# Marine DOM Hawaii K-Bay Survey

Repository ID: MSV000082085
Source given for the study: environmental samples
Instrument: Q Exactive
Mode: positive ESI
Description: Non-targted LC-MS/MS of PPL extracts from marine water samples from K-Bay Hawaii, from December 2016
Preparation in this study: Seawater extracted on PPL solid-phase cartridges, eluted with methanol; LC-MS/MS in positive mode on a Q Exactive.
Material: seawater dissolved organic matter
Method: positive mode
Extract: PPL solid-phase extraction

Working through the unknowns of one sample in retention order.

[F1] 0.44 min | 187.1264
* 77.2439		4
* 83.0857		19 C6H11+
* 88.0217		100 C3H6NS+
* 120.6094		5
* 126.6004		4
* 146.5481		4
* 163.7121		4
* 168.7654		4
* 187.1267		46 C9H19N2S+ (precursor)
Result: Likely 3-cyclohexyl-1,1-dimethylthiourea, CN(C)C(=S)NC1CCCCC1 (C9H18N2S, [M+H]+). Estimated probability 0.77.
Structure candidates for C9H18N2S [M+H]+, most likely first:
  77% 3-cyclohexyl-1,1-dimethylthiourea, CN(C)C(=S)NC1CCCCC1
  23% other

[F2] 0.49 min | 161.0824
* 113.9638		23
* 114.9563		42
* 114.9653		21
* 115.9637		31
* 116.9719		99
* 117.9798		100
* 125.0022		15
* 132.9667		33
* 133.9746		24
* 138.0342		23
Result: Reads as inorganic or metal-containing ion. Estimated probability 0.80.

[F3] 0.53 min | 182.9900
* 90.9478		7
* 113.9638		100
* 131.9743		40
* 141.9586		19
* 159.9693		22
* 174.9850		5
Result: Reads as inorganic or metal-containing ion. Estimated probability 0.80.

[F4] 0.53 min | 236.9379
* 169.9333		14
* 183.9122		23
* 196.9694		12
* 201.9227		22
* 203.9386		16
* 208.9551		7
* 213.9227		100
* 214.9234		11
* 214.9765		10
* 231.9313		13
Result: Reads as inorganic or metal-containing ion. Estimated probability 0.80.

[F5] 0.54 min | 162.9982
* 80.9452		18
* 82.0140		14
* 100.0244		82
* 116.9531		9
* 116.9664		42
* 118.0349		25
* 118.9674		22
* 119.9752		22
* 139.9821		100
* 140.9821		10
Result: Reads as inorganic or metal-containing ion. Estimated probability 0.80.

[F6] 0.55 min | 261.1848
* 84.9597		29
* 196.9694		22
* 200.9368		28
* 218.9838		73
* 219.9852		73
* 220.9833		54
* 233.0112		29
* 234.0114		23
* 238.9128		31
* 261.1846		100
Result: Tentative composition C17H25O2+. This scan alone may not settle the call. Some main peaks are unassigned, so the spectrum may be mixed.

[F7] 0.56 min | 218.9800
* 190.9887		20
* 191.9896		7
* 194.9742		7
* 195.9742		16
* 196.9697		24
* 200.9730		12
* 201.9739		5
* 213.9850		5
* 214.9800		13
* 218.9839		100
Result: Reads as inorganic or metal-containing ion. Estimated probability 0.80.

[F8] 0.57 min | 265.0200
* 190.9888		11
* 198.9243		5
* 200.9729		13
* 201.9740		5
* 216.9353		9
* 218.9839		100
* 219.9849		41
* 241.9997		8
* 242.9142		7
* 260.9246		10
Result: Reads as inorganic or metal-containing ion. Estimated probability 0.80.

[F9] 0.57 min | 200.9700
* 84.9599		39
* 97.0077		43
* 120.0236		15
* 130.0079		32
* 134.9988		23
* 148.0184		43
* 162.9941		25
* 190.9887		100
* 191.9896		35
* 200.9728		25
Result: Probably not a sample metabolite as such: calcium adduct ion, CaC6H4NO3Na+. Estimated probability 0.53.

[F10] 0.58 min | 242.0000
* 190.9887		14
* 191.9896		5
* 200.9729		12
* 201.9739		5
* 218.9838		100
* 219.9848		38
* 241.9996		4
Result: Reads as inorganic or metal-containing ion. Estimated probability 0.80.

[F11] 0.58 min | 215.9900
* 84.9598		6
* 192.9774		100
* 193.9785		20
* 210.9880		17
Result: Reads as inorganic or metal-containing ion. Estimated probability 0.80.

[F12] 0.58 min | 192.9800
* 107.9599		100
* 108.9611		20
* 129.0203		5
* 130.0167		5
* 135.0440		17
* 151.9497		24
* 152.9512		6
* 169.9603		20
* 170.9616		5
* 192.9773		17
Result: Reads as inorganic or metal-containing ion. Estimated probability 0.80.

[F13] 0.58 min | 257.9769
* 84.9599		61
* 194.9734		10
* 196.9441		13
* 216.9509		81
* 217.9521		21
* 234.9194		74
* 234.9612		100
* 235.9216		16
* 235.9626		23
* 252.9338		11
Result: Reads as inorganic or metal-containing ion. Estimated probability 0.80.

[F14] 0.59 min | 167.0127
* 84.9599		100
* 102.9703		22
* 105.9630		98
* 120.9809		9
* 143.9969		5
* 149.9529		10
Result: Reads as inorganic or metal-containing ion. Estimated probability 0.80.

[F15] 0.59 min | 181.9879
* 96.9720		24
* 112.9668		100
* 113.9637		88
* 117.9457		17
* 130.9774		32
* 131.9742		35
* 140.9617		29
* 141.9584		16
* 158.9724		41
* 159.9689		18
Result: Reads as inorganic or metal-containing ion. Estimated probability 0.80.

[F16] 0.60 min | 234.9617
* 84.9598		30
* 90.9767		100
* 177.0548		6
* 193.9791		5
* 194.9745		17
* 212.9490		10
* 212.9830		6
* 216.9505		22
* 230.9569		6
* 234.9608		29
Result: Reads as inorganic or metal-containing ion. Estimated probability 0.80.

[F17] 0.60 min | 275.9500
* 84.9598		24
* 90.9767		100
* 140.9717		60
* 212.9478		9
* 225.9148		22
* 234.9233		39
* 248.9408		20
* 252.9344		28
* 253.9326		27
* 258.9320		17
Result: Reads as inorganic or metal-containing ion. Estimated probability 0.80.

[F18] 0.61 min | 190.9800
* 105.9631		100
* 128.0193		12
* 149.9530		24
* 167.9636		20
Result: Reads as inorganic or metal-containing ion. Estimated probability 0.80.

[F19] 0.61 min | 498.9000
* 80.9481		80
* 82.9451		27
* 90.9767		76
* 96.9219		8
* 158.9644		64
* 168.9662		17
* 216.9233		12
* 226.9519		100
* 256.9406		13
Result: Reads as inorganic or metal-containing ion. Estimated probability 0.80.

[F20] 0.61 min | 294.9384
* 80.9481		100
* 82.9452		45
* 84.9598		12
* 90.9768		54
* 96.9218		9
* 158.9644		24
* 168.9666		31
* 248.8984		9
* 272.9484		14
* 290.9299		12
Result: Reads as inorganic or metal-containing ion. Estimated probability 0.80.

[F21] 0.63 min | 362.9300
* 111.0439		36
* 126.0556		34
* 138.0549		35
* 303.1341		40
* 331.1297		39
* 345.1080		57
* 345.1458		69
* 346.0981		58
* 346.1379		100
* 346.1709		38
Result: Probably not a sample metabolite as such: salt cluster ion, C2H9O10SNa6+. This scan alone may not settle the call. Estimated probability 0.95.

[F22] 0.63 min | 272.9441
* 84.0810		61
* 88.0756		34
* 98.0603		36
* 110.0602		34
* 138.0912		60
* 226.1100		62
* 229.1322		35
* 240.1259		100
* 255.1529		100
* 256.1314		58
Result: Reads as inorganic or metal-containing ion. This scan alone may not settle the call. Estimated probability 0.78.

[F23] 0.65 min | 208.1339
* 107.0492		4 C7H7O+
* 112.0870		4
* 149.0598		28 C9H9O2+
* 150.0654		6
* 176.1091		5
* 190.0860		6
* 190.1225		9 C12H16NO+
* 191.1173		9
* 194.9661		4
* 208.1332		100 C12H18NO2+ (precursor)
Result: Tentative composition C12H18NO2+. Estimated probability 0.64.

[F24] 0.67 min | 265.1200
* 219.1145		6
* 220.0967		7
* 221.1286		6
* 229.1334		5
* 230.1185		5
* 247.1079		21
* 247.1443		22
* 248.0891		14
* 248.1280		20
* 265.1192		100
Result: Probably not a sample metabolite as such: calcium adduct ion, CaC10H22N2O2Na+. Estimated probability 0.61.

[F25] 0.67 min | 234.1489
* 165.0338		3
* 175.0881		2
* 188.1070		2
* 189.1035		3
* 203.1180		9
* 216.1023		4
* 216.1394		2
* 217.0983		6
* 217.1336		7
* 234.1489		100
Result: Tentative composition C14H20NO2+.

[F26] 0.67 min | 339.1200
* 276.0867		40 C14H14NO5+
* 277.1180		31 C14H17N2O4+
* 293.1113		38
* 294.0985		36 C14H16NO6+
* 304.0821		36 C15H14NO6+
* 321.1073		97 C15H17N2O6+
* 321.1447		46
* 322.0933		78 C15H16NO7+
* 322.1316		61
* 339.1179		100 C15H19N2O7+ (precursor)
Result: C15H19N2O7+; most likely C15H18N2O7 as [M+H]+. No structure assigned. Estimated probability 0.84.

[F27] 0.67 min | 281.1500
* 147.0918		8 C9H11N2+
* 165.1020		8 C9H13N2O+
* 236.0907		6 C12H14NO4+
* 245.1289		11 C14H17N2O2+
* 249.1236		6 C13H17N2O3+
* 263.1028		11
* 263.1390		19 C14H19N2O3+
* 264.0829		9
* 264.1205		10
* 281.1503		100 C14H21N2O4+ (precursor)
Result: Tentative composition C14H21N2O4+. This scan alone may not settle the call. Estimated probability 0.86.

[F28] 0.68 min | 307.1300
* 244.0945		6
* 261.1227		6 C14H17N2O3+
* 263.1386		6 C14H19N2O3+
* 275.1395		8
* 289.1174		14 C15H17N2O4+
* 289.1550		10
* 290.1050		11
* 290.1483		7
* 291.1335		11
* 307.1287		100 C15H19N2O5+ (precursor)
Result: Tentative composition C15H19N2O5+. Another ion of the same compound would help confirm this. Estimated probability 0.51.

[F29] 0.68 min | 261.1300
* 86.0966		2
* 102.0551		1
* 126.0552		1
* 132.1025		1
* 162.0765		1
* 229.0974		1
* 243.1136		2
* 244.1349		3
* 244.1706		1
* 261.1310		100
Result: No confident match or formula.

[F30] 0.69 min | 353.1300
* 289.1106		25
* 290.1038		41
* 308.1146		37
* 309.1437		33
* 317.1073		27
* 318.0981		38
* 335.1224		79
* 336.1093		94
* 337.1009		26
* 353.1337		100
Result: Unassigned.

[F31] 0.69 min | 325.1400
* 218.1176		18 C13H16NO2+
* 262.1076		36 C14H16NO4+
* 280.1181		31 C14H18NO5+
* 290.1027		30 C15H16NO5+
* 307.0892		21
* 307.1277		59 C15H19N2O5+
* 308.0766		22
* 308.1140		62 C15H18NO6+
* 309.1075		18 C14H17N2O6+
* 325.1397		100 C15H21N2O6+ (precursor)
Result: C15H21N2O6+; most likely C15H20N2O6 as [M+H]+. No structure assigned. Estimated probability 0.80.

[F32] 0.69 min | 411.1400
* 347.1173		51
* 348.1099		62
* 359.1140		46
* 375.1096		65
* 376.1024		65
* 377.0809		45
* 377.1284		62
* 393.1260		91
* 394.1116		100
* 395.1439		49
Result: Mass differences fit H2O + NH3 to 376.1024.

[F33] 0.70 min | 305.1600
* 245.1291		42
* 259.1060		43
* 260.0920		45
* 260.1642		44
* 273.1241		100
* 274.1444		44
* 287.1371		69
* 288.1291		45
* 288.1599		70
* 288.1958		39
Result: No annotation.

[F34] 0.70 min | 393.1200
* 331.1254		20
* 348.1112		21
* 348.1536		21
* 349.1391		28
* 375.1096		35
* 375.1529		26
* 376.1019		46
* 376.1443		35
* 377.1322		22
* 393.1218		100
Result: Mass differences fit H2O to 375.1096.
